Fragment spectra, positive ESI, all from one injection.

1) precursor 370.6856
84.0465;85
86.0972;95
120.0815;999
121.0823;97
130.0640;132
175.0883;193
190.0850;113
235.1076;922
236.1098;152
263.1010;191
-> Low-mass fragments fit 86.0972 C5H12N+. Eluted at 4.1 min.

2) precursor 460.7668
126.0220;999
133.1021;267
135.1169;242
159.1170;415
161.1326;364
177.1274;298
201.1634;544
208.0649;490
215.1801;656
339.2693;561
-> Low-mass fragments fit 161.1326 C12H17+, 159.1170 C12H15+, 135.1169 C10H15+, 133.1021 C10H13+. Eluted at 4.2 min.

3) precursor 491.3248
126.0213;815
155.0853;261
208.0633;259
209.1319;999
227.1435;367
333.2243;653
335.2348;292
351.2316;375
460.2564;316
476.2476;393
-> Likely formula C26H42N4O5 ([M+H]+, ion C26H43N4O5+). A better scan would help confirm this. Confidence 0.77. Eluted at 4.2 min.
Assigned peaks: 155.0853: C12H11+ | 208.0633: C13H8N2O+• | 209.1319: C16H17+ | 227.1435: C16H19O+ | 333.2243: C24H29O+ | 335.2348: C19H31N2O3+ | 351.2316: C24H31O2+

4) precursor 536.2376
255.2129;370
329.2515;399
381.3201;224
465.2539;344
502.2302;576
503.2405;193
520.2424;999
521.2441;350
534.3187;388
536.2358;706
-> Unassigned. Eluted at 4.9 min.

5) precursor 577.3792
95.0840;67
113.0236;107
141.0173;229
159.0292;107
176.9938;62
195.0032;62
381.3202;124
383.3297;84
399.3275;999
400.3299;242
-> Best ion formula, uncertain: C33H53O8+. A better scan would help confirm this. Confidence 0.73. Eluted at 6.4 min.
Assigned peaks: 113.0236: C5H5O3+ | 141.0173: C6H5O4+ | 159.0292: C6H7O5+ | 383.3297: C27H43O+ | 399.3275: C27H43O2+

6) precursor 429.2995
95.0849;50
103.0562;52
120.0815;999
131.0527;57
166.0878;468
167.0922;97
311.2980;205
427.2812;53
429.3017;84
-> Low-mass fragments fit 166.0878 C9H12NO2+. Eluted at 8.1 min.

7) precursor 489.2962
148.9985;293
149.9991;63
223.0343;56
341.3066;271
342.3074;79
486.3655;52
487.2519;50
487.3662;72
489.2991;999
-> Likely formula C23H47O7P ([M+Na]+, ion C23H47NaO7P+). Class: Glycerophospholipids. A better scan would help confirm this. Confidence 0.82. Eluted at 8.4 min.
Assigned peaks: 148.9985: C2H7NaO4P+ | 223.0343: C5H13NaO6P+ | 341.3066: C21H41O3+ | 489.2991: C23H47NaO7P+ precursor
Ranked candidates for C23H47O7P [M+Na]+: CCCCCCCCCCCCCCCCCC(=O)OCC(O)COP(=O)(O)OCC (in silico), p=11% | CCCCCCCCCCCCCCCCCC(=O)OCC(O)COP(=O)(OC)OC (in silico), p=5% | other, p=84%

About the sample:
Organism or sample type: Mus musculus
Instrument: impact
Method: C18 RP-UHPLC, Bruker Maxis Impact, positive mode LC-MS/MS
